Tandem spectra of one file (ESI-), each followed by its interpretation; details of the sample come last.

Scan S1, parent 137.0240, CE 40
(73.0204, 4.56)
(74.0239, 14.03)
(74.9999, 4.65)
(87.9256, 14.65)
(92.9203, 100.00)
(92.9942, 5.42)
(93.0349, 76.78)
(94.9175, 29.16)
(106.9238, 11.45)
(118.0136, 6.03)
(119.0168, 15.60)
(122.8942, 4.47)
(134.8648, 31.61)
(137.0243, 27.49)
Ion C7H5O3-, likely [M-H]- of C7H6O3; structure open. The spectrum may be mixed. It comes off at 1.5 min.

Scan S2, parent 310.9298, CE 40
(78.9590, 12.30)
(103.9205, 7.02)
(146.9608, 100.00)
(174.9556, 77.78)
Likely inorganic or metal-containing ion. It comes off at 1.5 min.

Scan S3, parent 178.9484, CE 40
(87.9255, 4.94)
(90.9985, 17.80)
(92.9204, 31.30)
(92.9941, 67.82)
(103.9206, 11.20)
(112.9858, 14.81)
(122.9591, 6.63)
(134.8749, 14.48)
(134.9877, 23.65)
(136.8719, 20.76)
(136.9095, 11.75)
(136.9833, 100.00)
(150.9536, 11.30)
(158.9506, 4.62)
Likely inorganic or metal-containing ion. The spectrum may be mixed. It comes off at 1.5 min.

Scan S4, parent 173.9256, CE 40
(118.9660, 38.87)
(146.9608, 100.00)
Likely inorganic or metal-containing ion. It comes off at 1.5 min.

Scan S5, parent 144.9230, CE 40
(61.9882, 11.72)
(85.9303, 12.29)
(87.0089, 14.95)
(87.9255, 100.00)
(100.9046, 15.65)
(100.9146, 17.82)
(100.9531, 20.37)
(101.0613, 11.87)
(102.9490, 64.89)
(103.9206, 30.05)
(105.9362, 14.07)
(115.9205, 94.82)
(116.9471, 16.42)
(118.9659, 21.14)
Likely inorganic or metal-containing ion. The spectrum may be mixed. It comes off at 1.5 min.

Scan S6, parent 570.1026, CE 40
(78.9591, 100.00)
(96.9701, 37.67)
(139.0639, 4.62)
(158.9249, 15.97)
Likely inorganic or metal-containing ion. It comes off at 1.5 min.

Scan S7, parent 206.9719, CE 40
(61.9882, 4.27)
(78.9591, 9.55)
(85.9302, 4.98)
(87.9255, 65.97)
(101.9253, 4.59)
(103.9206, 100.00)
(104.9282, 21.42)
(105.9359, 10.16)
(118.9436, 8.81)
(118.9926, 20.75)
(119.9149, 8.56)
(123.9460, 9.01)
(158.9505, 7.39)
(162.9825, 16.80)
Likely inorganic or metal-containing ion. It comes off at 1.5 min.

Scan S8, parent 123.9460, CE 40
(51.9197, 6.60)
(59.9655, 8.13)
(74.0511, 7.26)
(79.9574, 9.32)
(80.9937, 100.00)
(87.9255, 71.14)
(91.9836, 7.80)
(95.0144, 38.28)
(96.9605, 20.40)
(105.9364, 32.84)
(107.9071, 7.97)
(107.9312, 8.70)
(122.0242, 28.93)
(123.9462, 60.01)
Losses from the precursor: H2O to 105.9364, 2 H2O to 87.9255. No formula scored well. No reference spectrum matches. It comes off at 1.5 min.

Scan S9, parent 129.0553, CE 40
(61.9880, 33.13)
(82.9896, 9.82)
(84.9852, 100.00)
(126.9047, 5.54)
Composition C6H9O3-; not identified further. Much of the strong signal is not assigned to this ion. The spectrum may be mixed. It comes off at 1.5 min.

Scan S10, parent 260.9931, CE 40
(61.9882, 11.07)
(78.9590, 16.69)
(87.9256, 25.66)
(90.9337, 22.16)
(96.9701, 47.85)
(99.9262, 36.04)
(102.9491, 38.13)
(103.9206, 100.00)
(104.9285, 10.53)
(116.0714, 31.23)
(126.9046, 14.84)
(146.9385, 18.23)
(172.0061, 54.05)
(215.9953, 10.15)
Likely inorganic or metal-containing ion. It comes off at 1.5 min.

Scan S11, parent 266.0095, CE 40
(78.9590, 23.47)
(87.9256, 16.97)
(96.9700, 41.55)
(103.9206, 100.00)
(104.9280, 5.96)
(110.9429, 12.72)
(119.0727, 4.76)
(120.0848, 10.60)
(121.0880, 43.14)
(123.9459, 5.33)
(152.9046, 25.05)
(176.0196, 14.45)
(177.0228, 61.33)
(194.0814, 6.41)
Likely inorganic or metal-containing ion. It comes off at 1.5 min.

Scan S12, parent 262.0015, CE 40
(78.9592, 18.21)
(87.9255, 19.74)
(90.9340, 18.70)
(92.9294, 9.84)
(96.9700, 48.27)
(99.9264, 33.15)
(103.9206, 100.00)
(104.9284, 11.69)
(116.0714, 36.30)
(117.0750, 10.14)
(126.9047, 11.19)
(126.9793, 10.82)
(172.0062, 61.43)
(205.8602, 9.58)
Likely inorganic or metal-containing ion. It comes off at 1.5 min.

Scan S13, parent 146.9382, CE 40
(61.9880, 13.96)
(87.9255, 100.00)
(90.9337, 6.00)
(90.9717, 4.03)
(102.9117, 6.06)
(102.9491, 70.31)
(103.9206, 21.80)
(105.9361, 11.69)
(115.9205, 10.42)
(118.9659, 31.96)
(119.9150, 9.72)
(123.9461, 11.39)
Likely inorganic or metal-containing ion. It comes off at 1.5 min.

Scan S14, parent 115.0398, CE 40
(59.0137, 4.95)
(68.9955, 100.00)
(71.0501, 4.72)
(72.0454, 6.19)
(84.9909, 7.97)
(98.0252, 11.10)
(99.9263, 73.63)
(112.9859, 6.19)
Best ion formula, uncertain: C5H7O3-. Much of the strong signal is not assigned to this ion. The spectrum may be mixed. It comes off at 1.5 min.

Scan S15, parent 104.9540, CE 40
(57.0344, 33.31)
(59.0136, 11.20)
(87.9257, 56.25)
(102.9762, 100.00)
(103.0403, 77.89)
No formula scored well. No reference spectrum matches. It comes off at 1.5 min.

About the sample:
Organism: Caenorhabditis elegans
Sample metadata: fraction: 4-4.5 min; method: negative mode; treatment: heat shock; fractionation: fraction 4-4.5 min
Title: Heatshock response of C. elegans using IROA (II)
